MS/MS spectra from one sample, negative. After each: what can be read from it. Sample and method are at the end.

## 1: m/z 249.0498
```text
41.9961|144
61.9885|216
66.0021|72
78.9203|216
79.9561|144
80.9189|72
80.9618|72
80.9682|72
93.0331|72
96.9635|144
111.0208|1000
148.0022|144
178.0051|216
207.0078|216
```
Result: Unknown. The spectrum may be mixed. Eluted at 1.4 min.

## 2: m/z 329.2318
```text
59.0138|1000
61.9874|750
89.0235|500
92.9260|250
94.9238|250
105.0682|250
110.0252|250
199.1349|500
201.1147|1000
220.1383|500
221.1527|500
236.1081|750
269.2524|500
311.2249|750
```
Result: By mass alone: 110.0252 C5H4NO2-, 89.0235 C3H5O3-, 59.0138 C2H3O2-. The spectrum may be mixed. Eluted at 1.4 min.

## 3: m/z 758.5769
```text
134.0485|118
179.0625|59
255.2306|59
269.2553|59
281.2463|260 C18H33O2-
282.2393|59
327.2392|59
356.0461|59
417.2388|59
536.5147|147
685.5231|88 C39H73O9-
698.5529|1000 C40H76NO8-
699.5522|88
758.5753|439 C42H80NO10- (precursor)
```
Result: Tentative composition C42H80NO10-. Estimated probability 0.82. Eluted at 1.4 min.

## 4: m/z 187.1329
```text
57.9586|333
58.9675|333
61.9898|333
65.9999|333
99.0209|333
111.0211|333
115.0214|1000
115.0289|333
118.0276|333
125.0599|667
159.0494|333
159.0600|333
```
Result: Composition C10H19O3-; not identified further. A better scan would help confirm this. Some main peaks are unassigned, so the spectrum may be mixed. The spectrum may be mixed. Eluted at 1.4 min.

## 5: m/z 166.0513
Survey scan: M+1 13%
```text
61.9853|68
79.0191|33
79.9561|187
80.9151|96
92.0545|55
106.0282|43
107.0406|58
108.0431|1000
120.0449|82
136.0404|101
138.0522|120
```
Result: Composition C8H8NO3-; not identified further. A better scan would help confirm this. Some main peaks are unassigned, so the spectrum may be mixed. Eluted at 1.5 min.

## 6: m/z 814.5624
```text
59.0149|81 C2H3O2-
96.9608|81
111.0254|243
115.0393|324 C5H7O3-
134.0483|1000
253.2116|81
279.2231|81
301.2252|81
356.0509|405
375.0022|81
730.0771|81
732.5432|81
740.5361|601
740.5591|243 C42H79NO7P-
```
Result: Tentative composition C44H81NO10P-. Likely class: Glycerophospholipids. A better scan would help confirm this. Estimated probability 0.90. The spectrum may be mixed. Eluted at 1.5 min.

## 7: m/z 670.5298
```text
59.0106|250
89.0209|500
119.0340|250 C4H7O4-
119.9479|250
122.0624|250
179.0566|500 C6H11O6-
375.0184|250
508.4704|750 C32H62NO3-
508.4894|250 C36H62N-
670.5211|1000 C38H72NO8- (precursor)
```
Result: Probably HexCer 32:1;O2, C38H73NO8, as [M-H]-. Estimated probability 0.74. The spectrum may be mixed. Eluted at 1.5 min.

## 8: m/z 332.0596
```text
91.0529|80
116.0695|80
129.0445|80 C8H5N2-
129.0557|159 C6H9O3-
134.0434|1000
148.0724|80 C4H10N3O3-
180.0300|159
```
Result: Likely 5'-methylthioadenosine, CSCC1OC(n2cnc3c(N)ncnc32)C(O)C1O or a close isomer (C11H15N5O3S, [M+Cl]-). This ion alone may not settle the call. Estimated probability 0.72. Eluted at 1.6 min.

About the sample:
Source: Homo sapiens
Acquired on: ABI Sciex 6600 TripleTOF
Preparation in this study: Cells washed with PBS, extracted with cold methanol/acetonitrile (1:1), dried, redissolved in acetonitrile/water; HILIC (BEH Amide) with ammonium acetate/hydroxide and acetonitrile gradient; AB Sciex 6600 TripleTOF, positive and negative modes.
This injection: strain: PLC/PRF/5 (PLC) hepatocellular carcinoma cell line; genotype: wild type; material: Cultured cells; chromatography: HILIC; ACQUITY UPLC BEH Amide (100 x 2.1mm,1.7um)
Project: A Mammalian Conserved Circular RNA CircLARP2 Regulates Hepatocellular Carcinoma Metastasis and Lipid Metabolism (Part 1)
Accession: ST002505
